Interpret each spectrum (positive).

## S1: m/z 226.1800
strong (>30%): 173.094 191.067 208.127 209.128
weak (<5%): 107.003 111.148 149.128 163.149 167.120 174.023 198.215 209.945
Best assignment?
Composition C13H24NO2+; not identified further. A better scan would help confirm this. Much of the strong signal is not assigned to this ion. RT 9.8 min.

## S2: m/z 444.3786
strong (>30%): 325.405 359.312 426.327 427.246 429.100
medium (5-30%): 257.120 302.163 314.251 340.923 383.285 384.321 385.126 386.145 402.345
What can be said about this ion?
Ion formula probably C24H50N3O4+. A better scan would help confirm this. Much of the strong signal is not assigned to this ion. RT 9.8 min.

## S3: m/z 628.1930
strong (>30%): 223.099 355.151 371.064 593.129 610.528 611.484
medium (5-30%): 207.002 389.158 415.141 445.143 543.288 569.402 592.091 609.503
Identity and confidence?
Reads as siloxane background ion. A better scan would help confirm this. (p = 0.93). RT 10.2 min.

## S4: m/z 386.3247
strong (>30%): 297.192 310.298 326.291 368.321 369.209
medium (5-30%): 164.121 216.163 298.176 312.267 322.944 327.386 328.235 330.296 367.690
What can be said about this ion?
Ion formula probably C22H44NO4+. RT 9.9 min.

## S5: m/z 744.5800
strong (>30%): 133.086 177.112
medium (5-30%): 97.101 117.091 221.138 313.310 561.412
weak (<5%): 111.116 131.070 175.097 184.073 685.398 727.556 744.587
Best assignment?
[M+NH4]+ of C38H78O12; a weak lead is CCCCCCCCCCCCCCCCOCCOCCOCCOCCOCCOCCOCCOCCOCCOCCOCCO or something close to it. Class: Organooxygen compounds. (p = 0.62). RT 9.9 min.
Peak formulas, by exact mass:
- 744.587 precursor
- 313.310 C20H41O2+
- 221.138 C10H21O5+
- 177.112 C8H17O4+
- 133.086 C6H13O3+
- 131.070 C6H11O3+
- 117.091 C6H13O2+
- 111.116 C8H15+
- 97.101 C7H13+
Structure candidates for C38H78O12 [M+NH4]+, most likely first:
- CCCCCCCCCCCCCCCCOCCOCCOCCOCCOCCOCCOCCOCCOCCOCCOCCO, p=62%
- something else, p=38%

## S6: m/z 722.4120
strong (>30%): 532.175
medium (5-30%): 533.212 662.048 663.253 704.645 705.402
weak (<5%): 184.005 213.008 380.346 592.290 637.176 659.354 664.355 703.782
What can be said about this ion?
Ion formula probably C42H57N3NaO6+. A better scan would help confirm this. RT 10.6 min.

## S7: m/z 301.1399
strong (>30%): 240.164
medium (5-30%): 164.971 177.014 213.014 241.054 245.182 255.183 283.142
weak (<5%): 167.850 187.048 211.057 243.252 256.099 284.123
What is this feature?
Composition C16H22NaO4+; not identified further. This ion alone may not settle the call. RT 10.3 min.

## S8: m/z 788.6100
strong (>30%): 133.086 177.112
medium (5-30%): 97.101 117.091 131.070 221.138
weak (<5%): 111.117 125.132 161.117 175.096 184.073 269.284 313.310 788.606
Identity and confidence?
[M+NH4]+ of C40H82O13; a weak lead is CCCCCCCCCCCCCCCCOCCOCCOCCOCCOCCOCCOCCOCCOCCOCCOCCOCCO or something close to it. Class: Organooxygen compounds. (p = 0.58). RT 9.7 min.
Peak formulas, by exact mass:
- 788.606 precursor
- 313.310 C20H41O2+
- 221.138 C10H21O5+
- 177.112 C8H17O4+
- 175.096 C8H15O4+
- 133.086 C6H13O3+
- 131.070 C6H11O3+
- 117.091 C6H13O2+
- 111.117 C8H15+
- 97.101 C7H13+
Structure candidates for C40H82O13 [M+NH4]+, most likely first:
- CCCCCCCCCCCCCCCCOCCOCCOCCOCCOCCOCCOCCOCCOCCOCCOCCOCCO, p=58%
- CCCCCCCCC(CCCCCC)COCCOCCOCCOCCOCCOCCOCCOCCOCCOCCOCCOCCO, p=4%
- something else, p=38%

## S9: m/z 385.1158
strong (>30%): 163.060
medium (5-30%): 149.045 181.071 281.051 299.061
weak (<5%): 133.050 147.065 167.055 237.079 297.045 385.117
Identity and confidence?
Small ions: 163.060 C6H11O5+, 149.045 C5H9O5+. RT 10.0 min.

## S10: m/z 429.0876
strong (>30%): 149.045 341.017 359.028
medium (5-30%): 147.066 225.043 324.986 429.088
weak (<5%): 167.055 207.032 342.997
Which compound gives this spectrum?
Reads as siloxane background ion. (p = 0.95). RT 9.3 min.

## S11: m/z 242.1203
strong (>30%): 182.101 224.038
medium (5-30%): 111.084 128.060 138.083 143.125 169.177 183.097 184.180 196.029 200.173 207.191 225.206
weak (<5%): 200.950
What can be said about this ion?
Ion formula probably C12H20NO2S+. A better scan would help confirm this. Much of the strong signal is not assigned to this ion. RT 9.9 min.

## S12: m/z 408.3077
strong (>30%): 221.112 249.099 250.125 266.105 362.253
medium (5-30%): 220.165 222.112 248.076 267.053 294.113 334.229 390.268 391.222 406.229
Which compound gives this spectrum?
Ion formula probably C22H43NNaO4+. This ion alone may not settle the call. Much of the strong signal is not assigned to this ion. RT 9.8 min.

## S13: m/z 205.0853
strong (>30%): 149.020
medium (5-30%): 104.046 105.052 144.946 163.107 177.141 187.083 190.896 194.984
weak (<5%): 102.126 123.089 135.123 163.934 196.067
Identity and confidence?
Ion formula probably C12H13O3+. A better scan would help confirm this. Much of the strong signal is not assigned to this ion. RT 10.1 min.

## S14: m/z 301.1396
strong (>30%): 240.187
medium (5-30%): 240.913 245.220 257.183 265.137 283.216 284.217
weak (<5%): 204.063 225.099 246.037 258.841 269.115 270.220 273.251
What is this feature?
Ion formula probably C16H22NaO4+. A better scan would help confirm this. RT 9.0 min.

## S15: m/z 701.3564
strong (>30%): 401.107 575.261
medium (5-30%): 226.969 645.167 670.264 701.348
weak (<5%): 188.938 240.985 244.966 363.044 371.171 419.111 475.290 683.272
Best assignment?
Ion formula probably C35H59O10P2+. A better scan would help confirm this. Much of the strong signal is not assigned to this ion. RT 9.0 min.

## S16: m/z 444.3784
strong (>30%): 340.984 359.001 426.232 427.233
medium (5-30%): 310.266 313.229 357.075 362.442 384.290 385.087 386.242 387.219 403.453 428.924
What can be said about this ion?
Reads as siloxane background ion. A better scan would help confirm this. (p = 0.93). RT 10.4 min.

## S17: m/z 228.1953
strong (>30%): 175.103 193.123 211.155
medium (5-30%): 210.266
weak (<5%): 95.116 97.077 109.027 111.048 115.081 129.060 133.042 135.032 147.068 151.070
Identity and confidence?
Composition C13H26NO2+; not identified further. A better scan would help confirm this. Much of the strong signal is not assigned to this ion. RT 9.7 min.

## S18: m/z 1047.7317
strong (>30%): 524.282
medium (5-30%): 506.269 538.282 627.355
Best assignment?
Ion formula probably C52H109N2O14P2+. A better scan would help confirm this. Much of the strong signal is not assigned to this ion. RT 9.1 min.

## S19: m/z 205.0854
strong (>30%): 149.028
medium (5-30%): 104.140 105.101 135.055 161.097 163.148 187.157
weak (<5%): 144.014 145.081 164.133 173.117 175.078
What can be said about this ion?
Ion formula probably C12H13O3+. A better scan would help confirm this. Much of the strong signal is not assigned to this ion. RT 9.0 min.

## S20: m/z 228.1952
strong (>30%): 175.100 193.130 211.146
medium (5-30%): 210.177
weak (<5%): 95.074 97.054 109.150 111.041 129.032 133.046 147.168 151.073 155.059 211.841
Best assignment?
Ion formula probably C13H26NO2+. A better scan would help confirm this. Much of the strong signal is not assigned to this ion. RT 10.3 min.

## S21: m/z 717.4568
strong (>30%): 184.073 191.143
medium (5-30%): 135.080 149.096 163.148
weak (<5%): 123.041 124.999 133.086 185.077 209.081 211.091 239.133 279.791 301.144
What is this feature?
Small ions: 163.148 C12H19+, 149.096 C10H13O+, 135.080 C9H11O+. RT 10.5 min.

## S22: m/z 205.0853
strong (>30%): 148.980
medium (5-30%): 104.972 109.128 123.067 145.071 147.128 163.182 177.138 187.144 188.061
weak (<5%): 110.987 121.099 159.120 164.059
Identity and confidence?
Ion formula probably C12H13O3+. A better scan would help confirm this. Much of the strong signal is not assigned to this ion. RT 9.7 min.

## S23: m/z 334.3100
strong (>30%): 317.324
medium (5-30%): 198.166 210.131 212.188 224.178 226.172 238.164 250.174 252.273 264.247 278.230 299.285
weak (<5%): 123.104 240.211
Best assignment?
Ion formula probably C22H40NO+. A better scan would help confirm this. Much of the strong signal is not assigned to this ion. RT 10.6 min.

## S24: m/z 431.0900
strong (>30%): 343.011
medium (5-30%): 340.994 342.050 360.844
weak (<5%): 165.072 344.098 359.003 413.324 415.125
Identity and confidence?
Reads as inorganic or metal-containing ion. A better scan would help confirm this. (p = 0.78). RT 9.4 min.

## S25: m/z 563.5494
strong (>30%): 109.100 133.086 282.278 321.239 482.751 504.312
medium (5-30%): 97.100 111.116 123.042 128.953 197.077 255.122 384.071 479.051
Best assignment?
Ion formula probably C36H71N2O2+. Much of the strong signal is not assigned to this ion. RT 9.6 min.

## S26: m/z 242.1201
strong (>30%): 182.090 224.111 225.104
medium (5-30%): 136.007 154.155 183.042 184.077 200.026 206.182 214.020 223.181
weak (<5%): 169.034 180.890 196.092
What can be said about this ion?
Ion formula probably C12H20NO2S+. A better scan would help confirm this. Much of the strong signal is not assigned to this ion. RT 10.6 min.

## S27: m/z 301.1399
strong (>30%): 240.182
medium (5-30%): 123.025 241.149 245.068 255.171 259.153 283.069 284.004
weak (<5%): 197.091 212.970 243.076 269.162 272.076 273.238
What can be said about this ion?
Ion formula probably C16H22NaO4+. A better scan would help confirm this. RT 9.5 min.

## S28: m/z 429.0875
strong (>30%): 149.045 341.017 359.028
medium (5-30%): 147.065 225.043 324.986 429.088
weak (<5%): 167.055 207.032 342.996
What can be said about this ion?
Reads as siloxane background ion. (p = 0.95). RT 10.2 min.

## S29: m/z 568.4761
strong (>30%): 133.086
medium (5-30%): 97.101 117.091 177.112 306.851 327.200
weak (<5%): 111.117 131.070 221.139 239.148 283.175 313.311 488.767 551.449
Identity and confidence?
[M+NH4]+ of C30H62O8; a weak lead is CCCCCCCCCCCCCCCCOCCOCCOCCOCCOCCOCCOCCO or something close to it. Class: Organooxygen compounds. (p = 0.64). RT 10.6 min.
Peak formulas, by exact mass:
- 327.200 C14H31O8+
- 117.091 C6H13O2+
- 111.117 C8H15+
- 97.101 C7H13+
Structure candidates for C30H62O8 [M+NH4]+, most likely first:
- CCCCCCCCCCCCCCCCOCCOCCOCCOCCOCCOCCOCCO, p=64%
- something else, p=36%

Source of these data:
Species: Homo sapiens
Acquired on: LTQ Velos ETD
Method: LC-MS/MS lipidomics, positive mode
Material: blood plasma
Clinical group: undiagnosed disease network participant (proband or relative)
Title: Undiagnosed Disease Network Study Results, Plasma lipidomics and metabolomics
